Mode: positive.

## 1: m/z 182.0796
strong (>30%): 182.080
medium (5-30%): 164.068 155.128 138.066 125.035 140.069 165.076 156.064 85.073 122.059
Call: Ion formula probably C9H12NO3+. A better scan would help confirm this. Elutes at 482 s.
Structure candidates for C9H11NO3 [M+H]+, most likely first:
(NE)-N-[(3,4-dimethoxyphenyl)methylidene]hydroxylamine, COc1ccc(C=NO)cc1OC, p=0.05
4-acetyl-3,5-dimethyl-1H-pyrrole-2-carboxylic acid, CC(=O)c1c(C)[nH]c(C(=O)O)c1C, p=0.05
CC1=C(C=O)C(=O)N2CCCC12O, p=0.03
something else, p=0.87
Fragment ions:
m/z 122.059 C7H8NO+ (loss of C2H4O2)
m/z 140.069 C7H10NO2+ (loss of C2H2O)
m/z 156.064 C7H10NO3+ (loss of C2H2)
m/z 164.068 C9H10NO2+ (loss of H2O)
m/z 182.080 C9H12NO3+ (precursor)

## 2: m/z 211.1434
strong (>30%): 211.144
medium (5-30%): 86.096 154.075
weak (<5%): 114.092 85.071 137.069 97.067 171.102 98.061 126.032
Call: Ion formula probably C11H19N2O2+. Elutes at 493 s.
Structure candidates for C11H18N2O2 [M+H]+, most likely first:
CCCCC1NC(=O)C2CCCN2C1=O, p=0.11
Cyclo(proline-leucine), CC(C)CC1NC(=O)C2CCCN2C1=O, p=0.10
something else, p=0.79
Fragment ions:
m/z 86.096 C5H12N+ (loss of C6H7NO2)
m/z 98.061 C5H8NO+ (loss of C6H11NO)
m/z 114.092 C6H12NO+ (loss of C5H7NO)
m/z 137.069 C7H9N2O+ (loss of C4H10O)
m/z 211.144 C11H19N2O2+ (precursor)

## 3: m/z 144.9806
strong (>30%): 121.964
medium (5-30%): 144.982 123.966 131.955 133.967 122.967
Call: Ion formula probably C2H7ClO3P+. A better scan would help confirm this. Much of the strong signal is not assigned to this ion. Elutes at 485 s.

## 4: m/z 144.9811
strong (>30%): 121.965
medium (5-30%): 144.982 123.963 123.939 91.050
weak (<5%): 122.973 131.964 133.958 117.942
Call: Likely inorganic or metal-containing ion. Elutes at 492 s.

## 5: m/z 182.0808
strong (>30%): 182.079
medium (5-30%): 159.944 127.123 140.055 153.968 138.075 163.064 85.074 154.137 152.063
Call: The ion is C9H12NO3+. A better scan would help confirm this. Elutes at 483 s.

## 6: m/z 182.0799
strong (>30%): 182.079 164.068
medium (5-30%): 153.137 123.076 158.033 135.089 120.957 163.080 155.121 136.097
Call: The ion is C9H12NO3+. A better scan would help confirm this. Elutes at 481 s.

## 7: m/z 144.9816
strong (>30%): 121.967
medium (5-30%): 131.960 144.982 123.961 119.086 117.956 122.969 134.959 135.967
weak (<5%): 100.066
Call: Likely inorganic or metal-containing ion. Elutes at 492 s.

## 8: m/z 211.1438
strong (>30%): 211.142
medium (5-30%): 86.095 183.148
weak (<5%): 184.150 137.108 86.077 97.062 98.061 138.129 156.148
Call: Tentatively Cyclo(proline-leucine), CC(C)CC1NC(=O)C2CCCN2C1=O or a related isomer (C11H18N2O2, [M+H]+). Elutes at 496 s.

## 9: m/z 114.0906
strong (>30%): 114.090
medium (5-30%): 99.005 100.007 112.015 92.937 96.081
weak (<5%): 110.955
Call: Ion formula probably C6H12NO+. A better scan would help confirm this. Elutes at 495 s.

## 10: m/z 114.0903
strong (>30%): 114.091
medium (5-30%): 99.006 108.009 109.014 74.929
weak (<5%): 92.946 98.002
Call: The ion is C6H12NO+. A better scan would help confirm this. Elutes at 493 s.

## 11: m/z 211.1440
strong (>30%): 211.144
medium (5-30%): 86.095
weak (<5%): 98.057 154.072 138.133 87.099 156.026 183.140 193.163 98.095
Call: Ion formula probably C11H19N2O2+. Elutes at 490 s.
Fragment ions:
m/z 86.095 C5H12N+ (loss of C6H7NO2)
m/z 98.095 C6H12N+ (loss of C5H7NO2)
m/z 211.144 C11H19N2O2+ (precursor)

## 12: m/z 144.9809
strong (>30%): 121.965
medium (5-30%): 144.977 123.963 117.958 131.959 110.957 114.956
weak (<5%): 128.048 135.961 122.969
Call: Likely inorganic or metal-containing ion. Elutes at 491 s.

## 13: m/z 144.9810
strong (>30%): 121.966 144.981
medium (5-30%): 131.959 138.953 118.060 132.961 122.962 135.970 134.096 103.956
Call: Likely inorganic or metal-containing ion. Elutes at 490 s.

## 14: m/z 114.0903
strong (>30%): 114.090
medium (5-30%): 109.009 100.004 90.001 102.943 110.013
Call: Ion formula probably C6H12NO+. A better scan would help confirm this. Elutes at 488 s.

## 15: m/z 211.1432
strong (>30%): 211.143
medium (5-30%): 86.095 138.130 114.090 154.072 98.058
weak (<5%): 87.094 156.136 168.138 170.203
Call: Tentatively Cyclo(proline-leucine), CC(C)CC1NC(=O)C2CCCN2C1=O or a related isomer (C11H18N2O2, [M+H]+). Elutes at 500 s.
Structure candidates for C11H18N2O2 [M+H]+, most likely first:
Cyclo(proline-leucine), CC(C)CC1NC(=O)C2CCCN2C1=O, p=0.39
CCCCC1NC(=O)C2CCCN2C1=O, p=0.05
something else, p=0.56
Fragment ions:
m/z 86.095 C5H12N+ (loss of C6H7NO2)
m/z 98.058 C5H8NO+ (loss of C6H11NO)
m/z 114.090 C6H12NO+ (loss of C5H7NO)
m/z 156.136 C9H18NO+ (loss of C2HNO)
m/z 168.138 C10H18NO+ (loss of HNCO)
m/z 211.143 C11H19N2O2+ (precursor)

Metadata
Species named by the depositors: Escherichia coli
Instrument: maXis 4G
Medium: tryptic soy broth
Extract: solid-phase extraction, methanol eluate
Material: culture supernatant
Dataset: AMG Bloom Attack
